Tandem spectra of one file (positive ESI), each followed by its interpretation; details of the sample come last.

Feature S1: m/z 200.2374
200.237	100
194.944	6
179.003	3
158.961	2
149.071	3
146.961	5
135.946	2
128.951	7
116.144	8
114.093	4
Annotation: Ion formula probably C13H30N+. Eluted at 1.9 min.

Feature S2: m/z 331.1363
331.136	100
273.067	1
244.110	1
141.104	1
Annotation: Ion formula C13H24NaO8+; adduct and structure open. This ion alone may not settle the call. Eluted at 2.0 min.

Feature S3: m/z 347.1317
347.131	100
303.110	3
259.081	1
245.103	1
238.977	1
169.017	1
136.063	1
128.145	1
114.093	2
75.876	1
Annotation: Ion formula probably C13H24NaO9+. This ion alone may not settle the call. Eluted at 2.0 min.

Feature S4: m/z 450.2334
435.221	4
434.210	28
433.207	87	C20H33O10+ loss of NH3
389.179	11	C18H29O9+ loss of C2H7NO
217.107	16	C10H17O5+
173.081	22
156.076	9
155.070	100
111.044	12	C6H7O2+
83.050	4	C5H7O+
Annotation: Likely 1,4,7,14,17,20-hexaoxacyclohexacosane-8,13,21,26-tetrone, O=C1CCCCC(=O)OCCOCCOC(=O)CCCCC(=O)OCCOCCO1 (C20H32O10, [M+NH4]+). (p = 0.74). Eluted at 1.9 min.
Ranked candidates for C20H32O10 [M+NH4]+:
- 1,4,7,14,17,20-hexaoxacyclohexacosane-8,13,21,26-tetrone, O=C1CCCCC(=O)OCCOCCOC(=O)CCCCC(=O)OCCOCCO1 (0.74)
- not listed (0.26)

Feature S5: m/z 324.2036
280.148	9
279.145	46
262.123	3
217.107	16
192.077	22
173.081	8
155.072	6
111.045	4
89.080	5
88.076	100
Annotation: Neutral losses: C2H7N to 279.145. By mass alone: 88.076 C4H10NO+. Tentative formulas, best first: C14H30NO7+ 0.16. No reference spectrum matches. Eluted at 1.9 min.

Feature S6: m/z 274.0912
274.091	100	C10H13N5NaO3+ (precursor)
258.071	7
257.064	54	C10H10N4NaO3+ loss of NH3
231.085	34	C9H12N4NaO2+ loss of HNCO
215.064	8
214.059	62	C9H9N3NaO2+ loss of CH4N2O
188.080	42
163.030	20
126.091	19	C7H12NO+
88.077	6	C4H10NO+
Annotation: Ion formula probably C10H13N5NaO3+. (p = 0.59). Eluted at 2.0 min.

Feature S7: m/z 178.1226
178.123	100	C11H16NO+ (precursor)
175.087	10
174.985	11
162.055	9
161.071	15
149.107	11
149.071	17
119.049	46	C8H7O+ loss of C3H9N
108.081	19	C7H10N+ loss of C4H6O
91.055	15	C7H7+ loss of C4H9NO
Annotation: Likely formula C11H15NO ([M+H]+, ion C11H16NO+). (p = 0.88). Eluted at 1.8 min.

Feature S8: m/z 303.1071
303.106	100	C12H16N4NaO4+ (precursor)
275.114	3	C11H16N4NaO3+ loss of CO
263.908	3
253.883	1
245.100	6	C10H14N4NaO2+ loss of C2H2O2
232.069	5	C9H11N3NaO3+ loss of C3H5NO
231.087	11
226.896	2
216.116	2
145.075	2	C7H10N2Na+
Annotation: Ion formula probably C12H16N4NaO4+. (p = 0.55). Eluted at 1.8 min.

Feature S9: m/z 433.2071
433.207	33	C20H33O10+ (precursor)
389.180	8	C18H29O9+ loss of C2H4O
217.107	16	C10H17O5+
173.081	21
156.074	10
155.070	100
129.055	5	C6H9O3+
127.075	5	C7H11O2+
111.044	15	C6H7O2+
83.050	7	C5H7O+
Annotation: [M+H]+ of C20H32O10; best candidate, uncertain: 1,4,7,14,17,20-hexaoxacyclohexacosane-8,13,21,26-tetrone, O=C1CCCCC(=O)OCCOCCOC(=O)CCCCC(=O)OCCOCCO1. (p = 0.67). Eluted at 1.8 min.
Ranked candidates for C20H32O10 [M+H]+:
- 1,4,7,14,17,20-hexaoxacyclohexacosane-8,13,21,26-tetrone, O=C1CCCCC(=O)OCCOCCOC(=O)CCCCC(=O)OCCOCCO1 (0.67)
- not listed (0.33)

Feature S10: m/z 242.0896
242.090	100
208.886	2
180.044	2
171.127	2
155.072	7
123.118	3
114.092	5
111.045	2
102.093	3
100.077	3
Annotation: Ion formula C11H13N3NaO2+; adduct and structure open. This ion alone may not settle the call. Eluted at 1.9 min.

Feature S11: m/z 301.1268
301.127	100	C13H18N4NaO3+ (precursor)
215.062	5
214.059	46	C9H9N3NaO2+ loss of C4H9NO
Annotation: Ion formula probably C13H18N4NaO3+. This ion alone may not settle the call. (p = 0.62). Eluted at 1.9 min.

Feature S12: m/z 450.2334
434.210	25
433.207	83	C20H33O10+ loss of NH3
389.181	10	C18H29O9+ loss of C2H7NO
217.107	15	C10H17O5+
173.081	22
156.074	9
155.070	100
129.056	5	C6H9O3+
111.044	14	C6H7O2+
83.051	4
Annotation: Likely 1,4,7,14,17,20-hexaoxacyclohexacosane-8,13,21,26-tetrone, O=C1CCCCC(=O)OCCOCCOC(=O)CCCCC(=O)OCCOCCO1 (C20H32O10, [M+NH4]+). Class: Carboxylic acids and derivatives. (p = 0.74). Eluted at 1.8 min.
Ranked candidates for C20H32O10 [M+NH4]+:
- 1,4,7,14,17,20-hexaoxacyclohexacosane-8,13,21,26-tetrone, O=C1CCCCC(=O)OCCOCCOC(=O)CCCCC(=O)OCCOCCO1 (0.74)
- not listed (0.26)

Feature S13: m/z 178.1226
178.123	100	C11H16NO+ (precursor)
175.087	9
174.985	10
161.071	10
155.975	6
149.107	12
149.071	6
119.049	46	C8H7O+ loss of C3H9N
108.081	10	C7H10N+ loss of C4H6O
91.055	15	C7H7+ loss of C4H9NO
Annotation: Likely formula C11H15NO ([M+H]+, ion C11H16NO+). (p = 0.81). Eluted at 1.9 min.

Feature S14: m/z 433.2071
433.207	32	C20H33O10+ (precursor)
389.180	8	C18H29O9+ loss of C2H4O
217.107	16	C10H17O5+
173.081	22
156.074	10
155.070	100
129.055	5	C6H9O3+
127.076	5	C7H11O2+
111.044	14	C6H7O2+
83.050	7	C5H7O+
Annotation: [M+H]+ of C20H32O10; best candidate, uncertain: 1,4,7,14,17,20-hexaoxacyclohexacosane-8,13,21,26-tetrone, O=C1CCCCC(=O)OCCOCCOC(=O)CCCCC(=O)OCCOCCO1. (p = 0.67). Eluted at 2.0 min.
Ranked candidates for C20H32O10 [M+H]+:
- 1,4,7,14,17,20-hexaoxacyclohexacosane-8,13,21,26-tetrone, O=C1CCCCC(=O)OCCOCCOC(=O)CCCCC(=O)OCCOCCO1 (0.67)
- not listed (0.33)

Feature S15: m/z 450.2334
434.210	22
433.207	79	C20H33O10+ loss of NH3
389.180	11	C18H29O9+ loss of C2H7NO
217.107	15	C10H17O5+
199.099	3
173.081	20
156.074	11
155.070	100
111.044	12	C6H7O2+
83.050	4	C5H7O+
Annotation: Likely 1,4,7,14,17,20-hexaoxacyclohexacosane-8,13,21,26-tetrone, O=C1CCCCC(=O)OCCOCCOC(=O)CCCCC(=O)OCCOCCO1 (C20H32O10, [M+NH4]+). Class: Carboxylic acids and derivatives. (p = 0.74). Eluted at 2.0 min.
Ranked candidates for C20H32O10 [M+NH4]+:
- 1,4,7,14,17,20-hexaoxacyclohexacosane-8,13,21,26-tetrone, O=C1CCCCC(=O)OCCOCCOC(=O)CCCCC(=O)OCCOCCO1 (0.74)
- not listed (0.26)

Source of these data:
Species: Homo sapiens
Acquired on: Q Exactive
Preparation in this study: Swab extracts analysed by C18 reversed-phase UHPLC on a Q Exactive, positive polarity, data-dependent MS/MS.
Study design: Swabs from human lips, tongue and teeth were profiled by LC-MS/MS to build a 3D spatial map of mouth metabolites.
Method: C18 RP-UHPLC, Q Exactive, positive mode
Material: mouth swab
Data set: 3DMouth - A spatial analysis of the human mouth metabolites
Tags: Human, Swab, Mouth, Teeth
